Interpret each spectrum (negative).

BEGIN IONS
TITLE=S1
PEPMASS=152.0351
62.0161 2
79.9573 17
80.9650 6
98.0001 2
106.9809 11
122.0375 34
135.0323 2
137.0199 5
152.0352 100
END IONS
Composition C7H6NO3-; not identified further. A better scan would help confirm this. Retention 4.5 min. Energy setting: 40.

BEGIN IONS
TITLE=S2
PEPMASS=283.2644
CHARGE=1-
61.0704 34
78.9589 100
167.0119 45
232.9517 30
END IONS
Composition C18H35O2-; not identified further. Some main peaks are unassigned, so the spectrum may be mixed. Retention 4.4 min. Energy setting: 40.

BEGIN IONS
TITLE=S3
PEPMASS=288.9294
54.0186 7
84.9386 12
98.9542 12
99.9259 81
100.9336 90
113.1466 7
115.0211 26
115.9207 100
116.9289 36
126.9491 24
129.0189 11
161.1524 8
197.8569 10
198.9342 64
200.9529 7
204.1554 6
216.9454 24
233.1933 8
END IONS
Likely inorganic or metal-containing ion. Retention 4.4 min. Energy setting: 40.

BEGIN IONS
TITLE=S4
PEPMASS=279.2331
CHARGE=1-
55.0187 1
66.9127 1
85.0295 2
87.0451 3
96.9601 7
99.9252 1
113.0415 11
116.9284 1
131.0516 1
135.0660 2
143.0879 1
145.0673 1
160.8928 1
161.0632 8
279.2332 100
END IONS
No confident match or formula. Retention 4.4 min. Energy setting: 40.

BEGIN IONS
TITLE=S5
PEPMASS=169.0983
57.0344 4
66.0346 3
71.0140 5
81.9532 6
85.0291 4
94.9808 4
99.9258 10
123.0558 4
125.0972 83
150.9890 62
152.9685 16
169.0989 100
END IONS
Best ion formula, uncertain: C8H13N2O2-. This spectrum alone may not be enough to confirm it. The spectrum may be mixed. Retention 4.4 min. Energy setting: 40.

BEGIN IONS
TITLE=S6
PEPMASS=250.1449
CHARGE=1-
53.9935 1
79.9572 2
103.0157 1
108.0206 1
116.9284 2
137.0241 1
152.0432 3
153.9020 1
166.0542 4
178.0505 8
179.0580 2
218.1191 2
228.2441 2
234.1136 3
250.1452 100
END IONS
Losses from the precursor: CH4O to 218.1191. Best ion formula, uncertain: C14H20NO3-. Retention 4.5 min. Energy setting: 40.

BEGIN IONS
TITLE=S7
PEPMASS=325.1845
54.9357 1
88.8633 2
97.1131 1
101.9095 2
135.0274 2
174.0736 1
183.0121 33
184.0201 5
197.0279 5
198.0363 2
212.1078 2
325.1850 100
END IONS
Tentatively 4-dodecan-6-ylbenzenesulfonic acid, CCCCCCC(CCCCC)c1ccc(S(=O)(=O)O)cc1 or a related isomer (C18H30O3S, [M-H]-). Class: Benzene and substituted derivatives. Retention 4.5 min. Energy setting: 40.
Structure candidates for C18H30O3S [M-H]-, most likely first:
  0.30 4-dodecan-3-ylbenzenesulfonic acid, CCCCCCCCCC(CC)c1ccc(S(=O)(=O)O)cc1
  0.09 4-dodecan-2-ylbenzenesulfonic acid, CCCCCCCCCCC(C)c1ccc(S(=O)(=O)O)cc1
  0.03 4-dodecan-6-ylbenzenesulfonic acid, CCCCCCC(CCCCC)c1ccc(S(=O)(=O)O)cc1
  0.03 4-(4,6,8-trimethylnonan-3-yl)benzenesulfonic acid, CCC(c1ccc(S(=O)(=O)O)cc1)C(C)CC(C)CC(C)C
  0.55 none of these

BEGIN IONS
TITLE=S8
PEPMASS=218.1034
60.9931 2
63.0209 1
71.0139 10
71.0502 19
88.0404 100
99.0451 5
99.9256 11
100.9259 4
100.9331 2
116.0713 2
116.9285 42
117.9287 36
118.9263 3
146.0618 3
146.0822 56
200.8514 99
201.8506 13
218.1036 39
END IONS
Composition C9H16NO5-; not identified further. Retention 4.5 min. Energy setting: 40.

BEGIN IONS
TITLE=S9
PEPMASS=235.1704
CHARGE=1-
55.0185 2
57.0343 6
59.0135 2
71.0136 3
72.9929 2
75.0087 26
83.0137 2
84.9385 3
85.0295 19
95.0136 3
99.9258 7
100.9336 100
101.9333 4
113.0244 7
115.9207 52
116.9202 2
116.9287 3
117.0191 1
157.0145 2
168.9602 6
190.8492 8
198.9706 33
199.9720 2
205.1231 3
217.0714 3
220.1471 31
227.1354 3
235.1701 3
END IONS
C15H23O2-; most likely C15H24O2 as [M-H]-. No structure assigned. Some main peaks are unassigned, so the spectrum may be mixed. The spectrum may be mixed. Retention 4.4 min. Energy setting: 40.

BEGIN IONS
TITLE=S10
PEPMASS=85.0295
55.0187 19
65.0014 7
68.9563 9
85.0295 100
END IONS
Losses from the precursor: CH2O to 55.0187. C4H5O2-; most likely C4H6O2 as [M-H]-. No structure assigned. Retention 4.5 min. Energy setting: 40.
Structure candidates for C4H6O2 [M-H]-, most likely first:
  0.16 Cyclopropane carboxylic acid, O=C(O)C1CC1
  0.08 Crotonic acid, CC=CC(=O)O
  0.08 Methacrylic acid, C=C(C)C(=O)O
  0.07 1,4-Butynediol, OCC#CCO
  0.61 none of these

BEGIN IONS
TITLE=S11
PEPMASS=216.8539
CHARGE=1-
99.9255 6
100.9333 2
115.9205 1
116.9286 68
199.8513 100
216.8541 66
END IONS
Likely inorganic or metal-containing ion. Retention 4.5 min. Energy setting: 40.

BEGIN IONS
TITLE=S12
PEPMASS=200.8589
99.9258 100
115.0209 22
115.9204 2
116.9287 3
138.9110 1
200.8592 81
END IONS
Likely inorganic or metal-containing ion. Retention 4.5 min. Energy setting: 40.

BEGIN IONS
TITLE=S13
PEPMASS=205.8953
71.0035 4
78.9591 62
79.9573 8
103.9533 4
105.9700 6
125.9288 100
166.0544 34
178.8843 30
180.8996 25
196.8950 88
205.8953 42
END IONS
Likely inorganic or metal-containing ion. Retention 4.4 min. Energy setting: 40.

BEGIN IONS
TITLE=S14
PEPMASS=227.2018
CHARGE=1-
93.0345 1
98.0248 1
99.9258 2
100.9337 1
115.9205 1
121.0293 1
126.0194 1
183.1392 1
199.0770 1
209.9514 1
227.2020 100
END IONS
C14H27O2-; most likely C14H28O2 as [M-H]-. No structure assigned. Retention 4.5 min. Energy setting: 40.

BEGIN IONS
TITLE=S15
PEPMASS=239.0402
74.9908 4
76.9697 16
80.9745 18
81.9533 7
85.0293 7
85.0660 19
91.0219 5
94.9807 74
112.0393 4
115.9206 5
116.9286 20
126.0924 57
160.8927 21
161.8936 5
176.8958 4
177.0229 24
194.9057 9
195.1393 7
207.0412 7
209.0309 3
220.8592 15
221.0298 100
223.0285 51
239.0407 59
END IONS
Losses from the precursor: H2O to 221.0298. The spectrum may be mixed. Retention 4.5 min. Energy setting: 40.

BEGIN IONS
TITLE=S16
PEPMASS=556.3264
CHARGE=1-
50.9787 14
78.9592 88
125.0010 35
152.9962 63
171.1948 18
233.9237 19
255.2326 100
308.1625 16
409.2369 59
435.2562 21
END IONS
Candidate ion formulas, none certain: C25H51NO10P-, score 0.89. Retention 4.5 min. Energy setting: 40.

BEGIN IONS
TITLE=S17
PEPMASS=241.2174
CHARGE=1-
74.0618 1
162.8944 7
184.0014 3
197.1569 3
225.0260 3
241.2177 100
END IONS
Composition C15H29O2-; not identified further. Possibly formed in the source. Retention 4.4 min. Energy setting: 40.

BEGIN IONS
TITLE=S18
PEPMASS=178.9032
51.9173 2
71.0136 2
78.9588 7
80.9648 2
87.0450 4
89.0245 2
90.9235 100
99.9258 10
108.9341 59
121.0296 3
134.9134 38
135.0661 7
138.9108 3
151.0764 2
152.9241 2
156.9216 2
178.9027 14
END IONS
Likely inorganic or metal-containing ion. Retention 4.4 min. Energy setting: 40.

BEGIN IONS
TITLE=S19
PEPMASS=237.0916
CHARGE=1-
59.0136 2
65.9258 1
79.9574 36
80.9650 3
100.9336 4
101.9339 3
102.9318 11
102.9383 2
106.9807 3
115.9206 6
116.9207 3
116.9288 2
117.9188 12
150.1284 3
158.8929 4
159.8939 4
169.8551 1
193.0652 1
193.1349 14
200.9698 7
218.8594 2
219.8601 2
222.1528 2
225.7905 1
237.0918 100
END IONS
C8H17N2O4S-; most likely C8H18N2O4S as [M-H]-. No structure assigned. The spectrum may be mixed. Retention 4.4 min. Energy setting: 40.

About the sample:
Mass spectrometer: Thermo Q Exactive HF-X Orbitrap
Run type: pooled QC
Method: negative ion data-dependent MS/MS
This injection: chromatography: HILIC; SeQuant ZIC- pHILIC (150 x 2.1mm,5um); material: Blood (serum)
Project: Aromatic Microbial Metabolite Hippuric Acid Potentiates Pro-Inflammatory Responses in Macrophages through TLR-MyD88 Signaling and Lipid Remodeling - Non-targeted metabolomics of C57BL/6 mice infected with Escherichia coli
